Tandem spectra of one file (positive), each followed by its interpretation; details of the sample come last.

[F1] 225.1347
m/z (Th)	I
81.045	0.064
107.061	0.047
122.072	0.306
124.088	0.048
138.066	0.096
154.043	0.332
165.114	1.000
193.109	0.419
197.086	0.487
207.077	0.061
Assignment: C10H17N4O2+; most likely C10H16N4O2 as [M+H]+. No structure assigned. It comes off at 1.2 min.
Annotated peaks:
- m/z 193.109 C9H13N4O+
- m/z 165.114 C8H13N4+
- m/z 138.066 C6H8N3O+
- m/z 124.088 C6H10N3+
- m/z 122.072 C6H8N3+
- m/z 107.061 C6H7N2+
- m/z 81.045 C4H5N2+

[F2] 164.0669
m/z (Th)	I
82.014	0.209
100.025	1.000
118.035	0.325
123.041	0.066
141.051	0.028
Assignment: Reads as magnesium adduct ion (MgC6H10N3O+). It comes off at 0.6 min.

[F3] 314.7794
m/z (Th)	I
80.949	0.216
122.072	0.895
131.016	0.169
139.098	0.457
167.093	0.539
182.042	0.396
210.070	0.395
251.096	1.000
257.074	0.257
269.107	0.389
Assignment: Reads as inorganic or metal-containing ion. A better scan would help confirm this. It comes off at 0.7 min.

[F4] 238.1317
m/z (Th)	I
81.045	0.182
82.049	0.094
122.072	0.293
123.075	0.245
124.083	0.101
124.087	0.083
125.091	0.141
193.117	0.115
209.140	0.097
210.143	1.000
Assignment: Small ions: 124.087 C6H10N3+, 122.072 C6H8N3+, 81.045 C4H5N2+. Formula: undetermined. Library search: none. It comes off at 1.0 min.

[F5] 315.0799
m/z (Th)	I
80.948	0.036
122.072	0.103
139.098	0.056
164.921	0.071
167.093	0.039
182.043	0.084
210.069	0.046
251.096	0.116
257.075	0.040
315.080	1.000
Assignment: The ion is C10H16N2NaO8+. Another ion of the same compound would help confirm this. It comes off at 0.8 min.

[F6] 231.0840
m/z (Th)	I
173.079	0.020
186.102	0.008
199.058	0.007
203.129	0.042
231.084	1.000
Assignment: Ion formula probably C8H16NaO6+. It comes off at 0.7 min.

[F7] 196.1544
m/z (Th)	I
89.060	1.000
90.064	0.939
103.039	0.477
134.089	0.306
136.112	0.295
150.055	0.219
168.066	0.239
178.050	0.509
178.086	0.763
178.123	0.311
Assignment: Ion formula probably C8H22NO4+. It comes off at 1.0 min.

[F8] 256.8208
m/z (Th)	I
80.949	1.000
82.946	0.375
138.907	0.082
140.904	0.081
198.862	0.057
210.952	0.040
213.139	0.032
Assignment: Reads as inorganic or metal-containing ion. It comes off at 0.7 min.

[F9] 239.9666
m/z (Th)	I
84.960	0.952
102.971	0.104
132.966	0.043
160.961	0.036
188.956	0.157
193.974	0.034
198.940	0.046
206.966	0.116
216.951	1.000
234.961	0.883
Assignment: Reads as inorganic or metal-containing ion. It comes off at 0.6 min.

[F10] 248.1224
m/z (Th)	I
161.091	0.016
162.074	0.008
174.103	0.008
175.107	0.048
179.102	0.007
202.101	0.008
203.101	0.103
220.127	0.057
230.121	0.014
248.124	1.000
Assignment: Losses from the precursor: CO to 220.127, CH3NO to 203.101. Small ions: 174.103 C10H12N3+. Formula: undetermined. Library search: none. It comes off at 1.0 min.

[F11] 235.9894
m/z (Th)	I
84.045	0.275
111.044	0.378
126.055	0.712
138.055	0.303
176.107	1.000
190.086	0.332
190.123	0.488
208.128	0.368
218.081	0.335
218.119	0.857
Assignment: Formula: undetermined. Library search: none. It comes off at 0.9 min.

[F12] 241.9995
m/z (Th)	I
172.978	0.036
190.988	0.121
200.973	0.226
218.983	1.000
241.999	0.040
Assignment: Reads as inorganic or metal-containing ion. It comes off at 0.6 min.

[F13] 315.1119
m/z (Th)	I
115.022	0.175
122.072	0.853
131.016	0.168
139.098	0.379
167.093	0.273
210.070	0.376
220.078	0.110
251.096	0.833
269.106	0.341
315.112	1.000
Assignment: Ion formula probably C12H19N4O4S+. It comes off at 0.9 min.
Candidates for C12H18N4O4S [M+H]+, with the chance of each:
- 12% CC(=C(CCO)S(=O)O)N(C=O)Cc1cnc(C)nc1N
- 88% none of these
Annotated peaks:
- m/z 315.112 C12H19N4O4S+ precursor
- m/z 269.106 C11H17N4O2S+
- m/z 251.096 C11H15N4OS+
- m/z 210.070 C9H12N3OS+
- m/z 167.093 C7H11N4O+
- m/z 139.098 C6H11N4+
- m/z 131.016 C5H7O2S+
- m/z 122.072 C6H8N3+
- m/z 115.022 C5H7OS+

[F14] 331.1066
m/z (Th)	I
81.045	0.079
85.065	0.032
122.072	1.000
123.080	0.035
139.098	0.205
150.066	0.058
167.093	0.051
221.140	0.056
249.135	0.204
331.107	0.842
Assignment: Ion formula probably C12H19N4O5S+. It comes off at 1.0 min.
Candidates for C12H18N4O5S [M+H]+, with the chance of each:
- 13% CC(=C(CCO)S(=O)(=O)O)N(C=O)Cc1cnc(C)nc1N
- 87% none of these
Annotated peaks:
- m/z 331.107 C12H19N4O5S+ precursor
- m/z 249.135 C12H17N4O2+
- m/z 221.140 C11H17N4O+
- m/z 167.093 C7H11N4O+
- m/z 150.066 C7H8N3O+
- m/z 139.098 C6H11N4+
- m/z 122.072 C6H8N3+
- m/z 81.045 C4H5N2+

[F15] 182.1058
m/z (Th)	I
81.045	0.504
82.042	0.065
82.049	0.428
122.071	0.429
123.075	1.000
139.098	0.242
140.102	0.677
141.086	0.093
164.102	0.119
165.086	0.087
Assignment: Small ions: 122.071 C6H8N3+, 81.045 C4H5N2+. Formula: undetermined. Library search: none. It comes off at 0.9 min.

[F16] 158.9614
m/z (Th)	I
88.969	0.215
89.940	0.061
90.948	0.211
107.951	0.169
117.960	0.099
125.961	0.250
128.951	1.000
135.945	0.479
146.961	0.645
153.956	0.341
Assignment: Reads as inorganic or metal-containing ion. It comes off at 0.5 min.

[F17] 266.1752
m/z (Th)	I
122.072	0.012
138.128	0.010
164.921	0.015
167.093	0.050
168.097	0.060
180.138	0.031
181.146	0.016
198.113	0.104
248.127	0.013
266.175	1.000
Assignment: Ion formula probably C15H24NO3+. This spectrum alone may not be enough to confirm it. It comes off at 0.7 min.
Annotated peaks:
- m/z 266.175 C15H24NO3+ precursor
- m/z 198.113 C10H16NO3+
- m/z 180.138 C11H18NO+
- m/z 138.128 C9H16N+

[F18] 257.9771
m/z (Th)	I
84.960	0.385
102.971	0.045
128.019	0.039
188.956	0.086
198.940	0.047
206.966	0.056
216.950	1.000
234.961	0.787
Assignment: Reads as inorganic or metal-containing ion. It comes off at 0.6 min.

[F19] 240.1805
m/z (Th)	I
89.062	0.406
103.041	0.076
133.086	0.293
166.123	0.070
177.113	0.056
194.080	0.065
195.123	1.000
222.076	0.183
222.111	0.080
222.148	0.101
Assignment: Ion formula probably C10H26NO5+. This spectrum alone may not be enough to confirm it. It comes off at 1.1 min.
Candidates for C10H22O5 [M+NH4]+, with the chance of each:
- 31% 3,6,9,12-Tetraoxatetradecan-1-ol, CCOCCOCCOCCOCCO
- 69% none of these
Annotated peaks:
- m/z 195.123 C8H19O5+
- m/z 177.113 C8H17O4+

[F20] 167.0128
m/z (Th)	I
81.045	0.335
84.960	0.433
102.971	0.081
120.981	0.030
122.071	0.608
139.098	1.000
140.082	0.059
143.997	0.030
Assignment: Formula: undetermined. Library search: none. It comes off at 0.8 min.

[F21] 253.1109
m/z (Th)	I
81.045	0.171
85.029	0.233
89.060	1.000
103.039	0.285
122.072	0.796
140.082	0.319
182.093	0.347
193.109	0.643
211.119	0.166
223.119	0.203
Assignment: Small ions: 140.082 C6H10N3O+, 122.072 C6H8N3+, 103.039 C4H7O3+, 89.060 C4H9O2+. Often a marker: 89.060 (polyethylene glycol unit); isomers are possible. Formula: undetermined. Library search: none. It comes off at 1.0 min.

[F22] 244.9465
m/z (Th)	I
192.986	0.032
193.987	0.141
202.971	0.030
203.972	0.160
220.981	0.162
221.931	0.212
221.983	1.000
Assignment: Reads as inorganic or metal-containing ion. It comes off at 0.6 min.

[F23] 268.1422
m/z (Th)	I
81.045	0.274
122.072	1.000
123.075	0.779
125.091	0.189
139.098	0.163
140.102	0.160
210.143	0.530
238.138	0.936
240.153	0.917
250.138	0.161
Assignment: Small ions: 139.098 C6H11N4+, 122.072 C6H8N3+, 81.045 C4H5N2+. Formula: undetermined. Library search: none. It comes off at 0.8 min.

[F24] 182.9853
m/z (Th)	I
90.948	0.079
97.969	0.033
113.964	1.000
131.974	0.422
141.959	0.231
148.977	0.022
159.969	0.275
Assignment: Reads as inorganic or metal-containing ion. It comes off at 0.5 min.

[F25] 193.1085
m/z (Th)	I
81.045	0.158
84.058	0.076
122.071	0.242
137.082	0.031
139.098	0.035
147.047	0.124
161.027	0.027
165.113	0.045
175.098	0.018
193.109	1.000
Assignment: C9H13N4O+; most likely C9H12N4O as [M+H]+. No structure assigned. It comes off at 1.0 min.
Candidates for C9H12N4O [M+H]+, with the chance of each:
- 17% C=CC(=O)NCc1cnc(C)nc1N (in silico)
- 83% none of these
Annotated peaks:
- m/z 193.109 C9H13N4O+ precursor
- m/z 175.098 C9H11N4+
- m/z 165.113 C8H13N4+
- m/z 139.098 C6H11N4+
- m/z 137.082 C6H9N4+
- m/z 122.071 C6H8N3+
- m/z 81.045 C4H5N2+

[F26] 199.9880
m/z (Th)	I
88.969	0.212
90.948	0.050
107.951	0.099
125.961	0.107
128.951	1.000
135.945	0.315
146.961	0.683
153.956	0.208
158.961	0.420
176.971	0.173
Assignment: Reads as inorganic or metal-containing ion. It comes off at 0.5 min.

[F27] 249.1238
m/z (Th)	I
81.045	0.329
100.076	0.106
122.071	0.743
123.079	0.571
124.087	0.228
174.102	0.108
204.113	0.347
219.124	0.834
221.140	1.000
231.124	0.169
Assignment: Small ions: 174.102 C10H12N3+, 124.087 C6H10N3+, 100.076 C5H10NO+, 81.045 C4H5N2+. Formula: undetermined. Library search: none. It comes off at 0.8 min.

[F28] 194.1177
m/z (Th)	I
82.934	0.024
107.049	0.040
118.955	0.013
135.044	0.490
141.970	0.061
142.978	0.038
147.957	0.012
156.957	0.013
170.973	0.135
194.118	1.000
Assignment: The ion is C11H16NO2+. A better scan would help confirm this. It comes off at 0.5 min.
Annotated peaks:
- m/z 194.118 C11H16NO2+ precursor
- m/z 135.044 C8H7O2+
- m/z 107.049 C7H7O+

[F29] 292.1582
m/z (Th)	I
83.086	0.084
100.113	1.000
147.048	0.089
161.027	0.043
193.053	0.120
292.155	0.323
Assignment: Tentative formulas, best first: C13H26NO4S+, score 0.77. Top candidate: [M+H]+ of C13H25NO4S. Assuming C13H26NO4S+: assigned ions: 193.053 C7H13O4S+, 161.027 C6H9O3S+, 147.048 C6H11O2S+, 100.113 C6H14N+, 83.086 C6H11+. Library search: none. It comes off at 1.2 min.

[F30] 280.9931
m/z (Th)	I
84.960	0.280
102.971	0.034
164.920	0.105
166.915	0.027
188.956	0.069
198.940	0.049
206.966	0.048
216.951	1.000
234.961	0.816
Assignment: Reads as inorganic or metal-containing ion. It comes off at 0.6 min.

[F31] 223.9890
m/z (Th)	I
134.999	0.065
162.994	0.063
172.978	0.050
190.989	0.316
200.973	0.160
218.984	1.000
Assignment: Reads as metal adduct ion. It comes off at 0.6 min.

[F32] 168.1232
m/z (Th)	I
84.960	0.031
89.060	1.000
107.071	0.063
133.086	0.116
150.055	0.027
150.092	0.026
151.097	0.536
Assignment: [M+NH4]+ of C6H14O4, probably Triethylene glycol, OCCOCCOCCO. It comes off at 1.1 min.
Candidates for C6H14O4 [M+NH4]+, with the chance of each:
- 81% Triethylene glycol, OCCOCCOCCO
- 19% none of these
Annotated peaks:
- m/z 151.097 C6H15O4+
- m/z 133.086 C6H13O3+
- m/z 107.071 C4H11O3+ from *OCCOCCO
- m/z 89.060 C4H9O2+ from *CCOCCO

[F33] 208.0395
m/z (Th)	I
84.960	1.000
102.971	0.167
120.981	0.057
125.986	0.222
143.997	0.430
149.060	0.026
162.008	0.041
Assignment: Reads as calcium adduct ion (CaC7H10N3O2+). It comes off at 0.5 min.

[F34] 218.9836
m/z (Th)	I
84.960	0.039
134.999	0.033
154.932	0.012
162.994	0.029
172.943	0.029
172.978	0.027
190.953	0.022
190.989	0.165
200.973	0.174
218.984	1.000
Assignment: Reads as inorganic or metal-containing ion. A better scan would help confirm this. It comes off at 0.6 min.

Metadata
Study organism: Bacillariophyta
Mass spectrometer: Q Exactive
Preparation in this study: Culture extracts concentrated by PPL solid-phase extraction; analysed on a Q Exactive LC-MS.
Study design: The design appears to include several culture groups (coded 1, 2 and C) with blanks and a pooled QC.
Extract: PPL solid-phase extraction
Data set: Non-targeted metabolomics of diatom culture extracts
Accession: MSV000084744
